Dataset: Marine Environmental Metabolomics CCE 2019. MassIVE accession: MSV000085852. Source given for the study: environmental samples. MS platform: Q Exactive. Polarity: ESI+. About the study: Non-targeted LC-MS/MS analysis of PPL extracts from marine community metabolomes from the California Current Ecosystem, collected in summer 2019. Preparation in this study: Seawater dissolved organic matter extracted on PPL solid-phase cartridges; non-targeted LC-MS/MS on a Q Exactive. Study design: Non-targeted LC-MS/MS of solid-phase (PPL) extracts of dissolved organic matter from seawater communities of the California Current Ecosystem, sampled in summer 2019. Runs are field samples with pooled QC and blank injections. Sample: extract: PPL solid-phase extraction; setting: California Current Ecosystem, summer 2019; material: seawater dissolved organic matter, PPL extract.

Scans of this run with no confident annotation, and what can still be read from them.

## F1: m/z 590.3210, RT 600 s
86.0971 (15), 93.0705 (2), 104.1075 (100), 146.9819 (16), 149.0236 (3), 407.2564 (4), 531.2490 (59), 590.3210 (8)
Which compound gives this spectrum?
A weak lead: LPC 22:6, C30H50NO7P, [M+Na]+.
Assigned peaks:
- 86.0971 C5H12N+
- 104.1075 C5H14NO+
- 146.9819 C2H5NaO4P+
- 531.2490 C27H41NaO7P+ (C3H9N lost)
- 590.3210 C30H50NNaO7P+ precursor

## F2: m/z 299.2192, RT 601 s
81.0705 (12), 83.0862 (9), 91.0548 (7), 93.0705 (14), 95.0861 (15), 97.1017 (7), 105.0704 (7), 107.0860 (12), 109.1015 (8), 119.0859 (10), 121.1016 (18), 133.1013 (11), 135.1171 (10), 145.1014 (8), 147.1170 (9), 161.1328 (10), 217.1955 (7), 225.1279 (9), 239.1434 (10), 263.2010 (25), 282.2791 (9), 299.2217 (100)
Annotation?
C15H32NaO4+; most likely C15H32O4 as [M+Na]+. No structure assigned. Another ion of the same compound would help confirm this.
Assigned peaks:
- 81.0705 C6H9+
- 83.0862 C6H11+
- 91.0548 C7H7+
- 93.0705 C7H9+
- 95.0861 C7H11+
- 97.1017 C7H13+
- 105.0704 C8H9+
- 107.0860 C8H11+
- 109.1015 C8H13+
- 119.0859 C9H11+
- 121.1016 C9H13+
- 135.1171 C10H15+
- 147.1170 C11H15+
- 161.1328 C12H17+
- 299.2217 C15H32NaO4+ precursor

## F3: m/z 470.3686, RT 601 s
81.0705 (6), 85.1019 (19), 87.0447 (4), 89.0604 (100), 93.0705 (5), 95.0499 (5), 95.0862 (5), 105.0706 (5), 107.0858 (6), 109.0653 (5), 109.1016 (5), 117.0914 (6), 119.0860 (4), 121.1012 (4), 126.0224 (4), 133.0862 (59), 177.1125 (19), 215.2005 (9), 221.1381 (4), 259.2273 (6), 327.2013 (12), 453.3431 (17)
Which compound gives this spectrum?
[M+NH4]+ of C23H48O8; best candidate, uncertain: CCCCCCCCCOCCOCCOCCOCCOCCOCCOCCO. Likely class: Organooxygen compounds.
Assigned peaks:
- 81.0705 C6H9+
- 85.1019 C6H13+
- 89.0604 C4H9O2+
- 93.0705 C7H9+
- 95.0499 C6H7O+
- 95.0862 C7H11+
- 105.0706 C8H9+
- 107.0858 C8H11+
- 109.0653 C7H9O+
- 109.1016 C8H13+
- 117.0914 C6H13O2+
- 177.1125 C8H17O4+
- 215.2005 C13H27O2+
- 453.3431 C23H49O8+ (NH3 lost)
Ranked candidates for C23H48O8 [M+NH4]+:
- 0.60 CCCCCCCCCOCCOCCOCCOCCOCCOCCOCCO
- 0.40 other

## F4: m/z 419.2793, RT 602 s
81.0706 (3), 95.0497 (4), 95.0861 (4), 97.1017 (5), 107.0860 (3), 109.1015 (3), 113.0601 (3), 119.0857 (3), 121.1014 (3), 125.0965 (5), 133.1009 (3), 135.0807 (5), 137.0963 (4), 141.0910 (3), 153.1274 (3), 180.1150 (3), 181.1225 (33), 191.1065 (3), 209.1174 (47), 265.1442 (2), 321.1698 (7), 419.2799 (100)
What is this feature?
Likely smenopyrone, CCc1oc(C(C)C(O)C(C)C2=C(C)C(=O)C(C)C(C(C)CC)O2)c(C)c(=O)c1C or a close isomer (C25H38O5, [M+H]+). Likely class: Prenol lipids.
Assigned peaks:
- 81.0706 C6H9+
- 95.0497 C6H7O+
- 95.0861 C7H11+
- 97.1017 C7H13+
- 107.0860 C8H11+
- 109.1015 C8H13+
- 113.0601 C6H9O2+
- 119.0857 C9H11+
- 121.1014 C9H13+
- 125.0965 C8H13O+
- 135.0807 C9H11O+
- 137.0963 C9H13O+
- 141.0910 C8H13O2+
- 153.1274 C10H17O+
- 181.1225 C11H17O2+
- 191.1065 C12H15O2+
- 209.1174 C12H17O3+
- 265.1442 C15H21O4+
- 419.2799 C25H39O5+ precursor
Ranked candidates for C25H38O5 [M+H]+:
- 0.39 smenopyrone, CCc1oc(C(C)C(O)C(C)C2=C(C)C(=O)C(C)C(C(C)CC)O2)c(C)c(=O)c1C
- 0.61 other

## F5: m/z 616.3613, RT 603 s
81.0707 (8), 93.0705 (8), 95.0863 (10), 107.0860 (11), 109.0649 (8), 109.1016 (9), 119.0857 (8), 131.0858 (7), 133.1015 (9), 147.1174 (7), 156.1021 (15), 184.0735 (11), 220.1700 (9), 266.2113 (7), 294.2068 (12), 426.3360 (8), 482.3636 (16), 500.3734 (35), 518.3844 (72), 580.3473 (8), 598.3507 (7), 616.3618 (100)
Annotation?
Ion formula probably C31H55NO9P+. Another ion of the same compound would help confirm this.

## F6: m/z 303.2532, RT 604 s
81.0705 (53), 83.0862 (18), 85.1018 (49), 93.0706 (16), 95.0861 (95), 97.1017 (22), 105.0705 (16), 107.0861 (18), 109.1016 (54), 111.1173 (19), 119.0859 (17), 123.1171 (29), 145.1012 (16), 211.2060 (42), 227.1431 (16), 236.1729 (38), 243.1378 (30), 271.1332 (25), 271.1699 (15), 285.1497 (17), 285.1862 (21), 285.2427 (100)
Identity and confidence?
A weak lead: MG 14:0, C17H34O4, [M+H]+.
Assigned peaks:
- 81.0705 C6H9+
- 83.0862 C6H11+
- 85.1018 C6H13+
- 93.0706 C7H9+
- 95.0861 C7H11+
- 97.1017 C7H13+
- 105.0705 C8H9+
- 107.0861 C8H11+
- 109.1016 C8H13+
- 111.1173 C8H15+
- 119.0859 C9H11+
- 123.1171 C9H15+
- 211.2060 C14H27O+ (C3H8O3 lost)
- 285.2427 C17H33O3+ (H2O lost)

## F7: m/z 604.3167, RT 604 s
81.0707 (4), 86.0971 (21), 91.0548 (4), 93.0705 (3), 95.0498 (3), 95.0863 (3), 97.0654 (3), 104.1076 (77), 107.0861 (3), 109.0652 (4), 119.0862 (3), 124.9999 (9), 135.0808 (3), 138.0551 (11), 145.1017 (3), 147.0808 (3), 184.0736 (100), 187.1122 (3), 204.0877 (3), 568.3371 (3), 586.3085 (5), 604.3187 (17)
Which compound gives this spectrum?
Low-mass fragments fit 138.0551 C7H8NO2+, 104.1076 C5H14NO+, 86.0971 C5H12N+. Commonly read as 104.1076 (choline), though other structures fit. Formula candidates: C29H52NO8P2+ 0.46.

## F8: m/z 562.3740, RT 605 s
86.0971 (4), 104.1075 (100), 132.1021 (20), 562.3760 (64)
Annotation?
[M+H]+ of C32H51NO7; a weak lead is LDGCC 22:6, CCC=CCC=CCC=CCC=CCC=CCC=CCCC(=O)OCC(O)COC(OCC[N+](C)(C)C)C(=O)[O-] or something close to it. Likely class: Glycerolipids.
Assigned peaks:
- 86.0971 C5H12N+
- 104.1075 C5H14NO+
- 132.1021 C6H14NO2+
- 562.3760 C32H52NO7+ precursor
Ranked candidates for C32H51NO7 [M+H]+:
- 0.67 LDGCC 22:6, CCC=CCC=CCC=CCC=CCC=CCC=CCCC(=O)OCC(O)COC(OCC[N+](C)(C)C)C(=O)[O-]
- 0.03 CCC=CCC=CCC=CCC=CCC=CCC=CCCC(=O)OC(CO)COC(OCC[N+](C)(C)C)C(=O)[O-] (in silico)
- 0.30 other

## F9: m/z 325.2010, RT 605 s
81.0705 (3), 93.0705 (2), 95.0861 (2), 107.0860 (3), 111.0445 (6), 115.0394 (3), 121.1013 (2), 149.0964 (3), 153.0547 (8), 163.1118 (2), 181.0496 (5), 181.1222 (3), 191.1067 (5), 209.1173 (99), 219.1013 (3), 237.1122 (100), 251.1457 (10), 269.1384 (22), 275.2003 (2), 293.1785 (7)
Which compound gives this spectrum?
C18H29O5+; most likely C18H28O5 as [M+H]+. No structure assigned.
Assigned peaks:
- 111.0445 C6H7O2+
- 153.0547 C8H9O3+
- 181.0496 C9H9O4+
- 191.1067 C12H15O2+
- 209.1173 C12H17O3+
- 237.1122 C13H17O4+ (C5H12O lost)

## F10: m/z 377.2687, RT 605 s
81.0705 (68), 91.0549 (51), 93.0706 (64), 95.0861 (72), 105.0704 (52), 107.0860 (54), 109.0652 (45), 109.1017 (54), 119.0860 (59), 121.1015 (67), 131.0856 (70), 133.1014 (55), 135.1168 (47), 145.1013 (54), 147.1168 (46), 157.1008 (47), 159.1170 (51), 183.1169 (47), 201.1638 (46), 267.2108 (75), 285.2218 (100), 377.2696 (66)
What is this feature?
Likely the lipid MG 20:5 (C23H36O4, [M+H]+).
Assigned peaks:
- 81.0705 C6H9+
- 91.0549 C7H7+
- 93.0706 C7H9+
- 95.0861 C7H11+
- 105.0704 C8H9+
- 107.0860 C8H11+
- 109.0652 C7H9O+
- 109.1017 C8H13+
- 119.0860 C9H11+
- 121.1015 C9H13+
- 131.0856 C10H11+
- 135.1168 C10H15+
- 147.1168 C11H15+
- 157.1008 C12H13+
- 159.1170 C12H15+
- 183.1169 C14H15+
- 201.1638 C15H21+
- 285.2218 C20H29O+ (C3H8O3 lost)
- 377.2696 C23H37O4+ precursor

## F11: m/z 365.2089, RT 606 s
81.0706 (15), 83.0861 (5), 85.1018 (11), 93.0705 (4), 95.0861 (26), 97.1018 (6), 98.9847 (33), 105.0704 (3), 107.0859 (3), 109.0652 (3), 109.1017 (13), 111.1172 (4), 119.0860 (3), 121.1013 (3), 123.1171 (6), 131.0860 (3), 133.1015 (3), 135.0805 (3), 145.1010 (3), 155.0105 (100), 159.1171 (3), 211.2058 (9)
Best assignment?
Ion formula probably C19H34KO4+. Another ion of the same compound would help confirm this.
Assigned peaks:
- 81.0706 C6H9+
- 83.0861 C6H11+
- 85.1018 C6H13+
- 95.0861 C7H11+
- 97.1018 C7H13+
- 98.9847 C2H4KO2+
- 109.1017 C8H13+
- 123.1171 C9H15+
- 155.0105 C5H8KO3+
- 211.2058 C14H27O+

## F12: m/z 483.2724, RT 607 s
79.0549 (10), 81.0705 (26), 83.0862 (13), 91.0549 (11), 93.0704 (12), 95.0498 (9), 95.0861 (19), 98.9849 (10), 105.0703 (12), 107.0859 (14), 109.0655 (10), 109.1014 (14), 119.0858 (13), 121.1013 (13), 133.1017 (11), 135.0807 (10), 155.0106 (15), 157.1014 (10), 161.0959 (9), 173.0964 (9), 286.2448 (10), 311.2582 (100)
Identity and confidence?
The ion is C22H44O9P+. Likely class: Glycerophospholipids.
Assigned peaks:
- 79.0549 C6H7+
- 81.0705 C6H9+
- 83.0862 C6H11+
- 91.0549 C7H7+
- 93.0704 C7H9+
- 95.0498 C6H7O+
- 95.0861 C7H11+
- 98.9849 H4O4P+
- 105.0703 C8H9+
- 107.0859 C8H11+
- 109.0655 C7H9O+
- 109.1014 C8H13+
- 119.0858 C9H11+
- 121.1013 C9H13+
- 135.0807 C9H11O+
- 155.0106 C3H8O5P+
- 157.1014 C12H13+
- 161.0959 C11H13O+
- 173.0964 C12H13O+

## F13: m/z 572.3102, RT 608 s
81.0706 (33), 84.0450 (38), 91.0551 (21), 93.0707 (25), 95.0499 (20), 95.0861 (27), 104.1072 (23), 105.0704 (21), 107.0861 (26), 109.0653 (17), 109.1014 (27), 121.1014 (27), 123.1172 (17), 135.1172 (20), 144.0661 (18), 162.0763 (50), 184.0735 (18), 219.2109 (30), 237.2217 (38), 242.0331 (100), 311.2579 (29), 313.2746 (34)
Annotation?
Ion formula probably C25H50NO11S+.
Assigned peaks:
- 81.0706 C6H9+
- 91.0551 C7H7+
- 93.0707 C7H9+
- 95.0499 C6H7O+
- 95.0861 C7H11+
- 105.0704 C8H9+
- 107.0861 C8H11+
- 109.0653 C7H9O+
- 109.1014 C8H13+
- 121.1014 C9H13+
- 123.1172 C9H15+
- 135.1172 C10H15+
- 162.0763 C6H12NO4+
- 184.0735 C9H12O4+•
- 219.2109 C16H27+
- 237.2217 C16H29O+
- 242.0331 C6H12NO7S+
- 313.2746 C19H37O3+

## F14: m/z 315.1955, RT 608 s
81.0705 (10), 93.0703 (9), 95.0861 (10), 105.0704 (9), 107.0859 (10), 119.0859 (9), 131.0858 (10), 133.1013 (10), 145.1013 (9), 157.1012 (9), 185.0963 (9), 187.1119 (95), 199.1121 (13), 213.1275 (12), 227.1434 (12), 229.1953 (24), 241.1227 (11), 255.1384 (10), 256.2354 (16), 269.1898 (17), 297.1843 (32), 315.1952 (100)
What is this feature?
[M+H]+ of C20H26O3; a weak lead is CC(C)c1ccc2c(c1)C(=O)CC1C(C)(C(=O)O)CCCC21C or something close to it. Likely class: Prenol lipids.
Assigned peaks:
- 81.0705 C6H9+
- 93.0703 C7H9+
- 95.0861 C7H11+
- 105.0704 C8H9+
- 107.0859 C8H11+
- 119.0859 C9H11+
- 131.0858 C10H11+
- 157.1012 C12H13+
- 185.0963 C13H13O+
- 187.1119 C13H15O+
- 199.1121 C14H15O+
- 213.1275 C15H17O+
- 227.1434 C16H19O+ (C4H8O2 lost)
- 229.1953 C17H25+ (C3H2O3 lost)
- 241.1227 C16H17O2+ (C4H10O lost)
- 255.1384 C17H19O2+ (C3H8O lost)
- 315.1952 C20H27O3+ precursor
Ranked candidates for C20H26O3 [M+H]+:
- 0.15 CC(C)c1ccc2c(c1)C(=O)CC1C(C)(C(=O)O)CCCC21C
- 0.85 other

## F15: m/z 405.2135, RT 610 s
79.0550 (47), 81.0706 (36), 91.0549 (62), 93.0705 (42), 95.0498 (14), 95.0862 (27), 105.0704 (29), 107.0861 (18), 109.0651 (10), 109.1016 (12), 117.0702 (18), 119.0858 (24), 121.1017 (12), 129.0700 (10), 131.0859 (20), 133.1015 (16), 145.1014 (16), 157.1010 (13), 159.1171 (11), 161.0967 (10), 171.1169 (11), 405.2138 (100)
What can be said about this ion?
Low-mass fragments fit 159.1171 C12H15+, 131.0859 C10H11+, 129.0700 C10H9+, 121.1017 C9H13+, 119.0858 C9H11+, 117.0702 C9H9+, 109.1016 C8H13+, 109.0651 C7H9O+, 107.0861 C8H11+, 105.0704 C8H9+, 95.0862 C7H11+, 95.0498 C6H7O+, 93.0705 C7H9+, 91.0549 C7H7+, 81.0706 C6H9+, 79.0550 C6H7+. Commonly read as 91.0549 (benzyl or tropylium), though other structures fit. Formula candidates: C20H29N4O5+ 0.48.

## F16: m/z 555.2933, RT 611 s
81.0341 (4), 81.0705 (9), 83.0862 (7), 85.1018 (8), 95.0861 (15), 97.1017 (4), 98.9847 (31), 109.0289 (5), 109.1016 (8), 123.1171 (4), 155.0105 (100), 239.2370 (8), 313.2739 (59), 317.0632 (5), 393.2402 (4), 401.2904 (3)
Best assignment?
Likely the lipid LPI 16:0 (C25H49O12P, [M+H-H2O]+).
Assigned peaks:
- 81.0341 C5H5O+
- 81.0705 C6H9+
- 83.0862 C6H11+
- 85.1018 C6H13+
- 95.0861 C7H11+
- 97.1017 C7H13+
- 98.9847 H4O4P+
- 109.0289 C6H5O2+
- 109.1016 C8H13+
- 123.1171 C9H15+
- 155.0105 C3H8O5P+
- 239.2370 C16H31O+

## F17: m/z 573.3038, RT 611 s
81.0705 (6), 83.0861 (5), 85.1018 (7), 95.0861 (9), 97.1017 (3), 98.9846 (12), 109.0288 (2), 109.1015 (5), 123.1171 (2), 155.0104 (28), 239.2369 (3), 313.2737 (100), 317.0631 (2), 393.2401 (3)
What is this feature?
The ion is C25H50O12P+.

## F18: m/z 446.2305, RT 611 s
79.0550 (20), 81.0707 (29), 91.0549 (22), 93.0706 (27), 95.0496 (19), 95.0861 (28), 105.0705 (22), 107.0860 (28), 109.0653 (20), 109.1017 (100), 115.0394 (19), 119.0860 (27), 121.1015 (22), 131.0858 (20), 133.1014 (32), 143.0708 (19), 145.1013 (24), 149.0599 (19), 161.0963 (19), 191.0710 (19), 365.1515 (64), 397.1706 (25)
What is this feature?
Low-mass fragments fit 161.0963 C11H13O+, 143.0708 C7H11O3+, 131.0858 C10H11+, 121.1015 C9H13+, 119.0860 C9H11+, 115.0394 C5H7O3+, 109.1017 C8H13+, 109.0653 C7H9O+, 107.0860 C8H11+, 105.0705 C8H9+, 95.0861 C7H11+, 95.0496 C6H7O+, 93.0706 C7H9+, 91.0549 C7H7+, 81.0707 C6H9+. Commonly read as 91.0549 (benzyl or tropylium), though other structures fit.

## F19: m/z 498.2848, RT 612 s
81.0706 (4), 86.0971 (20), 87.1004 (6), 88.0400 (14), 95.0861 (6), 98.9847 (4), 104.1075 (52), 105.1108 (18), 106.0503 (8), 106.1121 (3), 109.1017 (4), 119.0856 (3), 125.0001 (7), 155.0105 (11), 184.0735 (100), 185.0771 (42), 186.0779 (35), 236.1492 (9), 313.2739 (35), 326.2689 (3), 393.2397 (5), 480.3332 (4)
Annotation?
A weak lead: LPS 16:0, C22H44NO9P, [M+H]+.
Assigned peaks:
- 81.0706 C6H9+
- 86.0971 C5H12N+
- 88.0400 C3H6NO2+
- 95.0861 C7H11+
- 98.9847 H4O4P+
- 104.1075 C5H14NO+
- 106.0503 C3H8NO3+
- 109.1017 C8H13+
- 125.0001 C2H6O4P+
- 155.0105 C3H8O5P+
- 184.0735 C5H15NO4P+

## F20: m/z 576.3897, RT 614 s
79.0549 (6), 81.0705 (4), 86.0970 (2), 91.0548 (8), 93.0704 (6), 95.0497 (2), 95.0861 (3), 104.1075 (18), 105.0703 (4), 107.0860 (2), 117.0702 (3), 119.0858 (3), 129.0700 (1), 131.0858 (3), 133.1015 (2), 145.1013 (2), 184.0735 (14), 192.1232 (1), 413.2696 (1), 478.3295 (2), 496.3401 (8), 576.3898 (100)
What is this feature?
Formula candidates: C33H54NO7+ 0.87. If C33H54NO7+: main product ions: 413.2696 C26H37O4+, 192.1232 C8H18NO4+, 131.0858 C10H11+, 129.0700 C10H9+, 119.0858 C9H11+, 117.0702 C9H9+, 107.0860 C8H11+, 105.0703 C8H9+, 104.1075 C5H14NO+, 95.0861 C7H11+, 95.0497 C6H7O+, 93.0704 C7H9+, 91.0548 C7H7+, 86.0970 C5H12N+, 81.0705 C6H9+, 79.0549 C6H7+.

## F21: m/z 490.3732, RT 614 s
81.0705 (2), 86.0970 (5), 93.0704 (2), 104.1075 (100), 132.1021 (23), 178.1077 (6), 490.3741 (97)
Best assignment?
Likely LDGCC 16:0, CCCCCCCCCCCCCCCC(=O)OCC(O)COC(OCC[N+](C)(C)C)C(=O)[O-] or a close isomer (C26H51NO7, [M+H]+).
Assigned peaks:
- 86.0970 C5H12N+
- 104.1075 C5H14NO+
- 132.1021 C6H14NO2+
- 178.1077 C7H16NO4+
- 490.3741 C26H52NO7+ precursor
Ranked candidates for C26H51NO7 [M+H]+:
- 0.83 LDGCC 16:0, CCCCCCCCCCCCCCCC(=O)OCC(O)COC(OCC[N+](C)(C)C)C(=O)[O-]
- 0.17 other

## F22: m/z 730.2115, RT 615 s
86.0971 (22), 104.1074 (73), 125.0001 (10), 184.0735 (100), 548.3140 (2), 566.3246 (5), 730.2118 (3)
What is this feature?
Low-mass fragments fit 104.1074 C5H14NO+, 86.0971 C5H12N+. Commonly read as 104.1074 (choline), though other structures fit. Formula candidates: C36H37NNaO14+ 0.21.
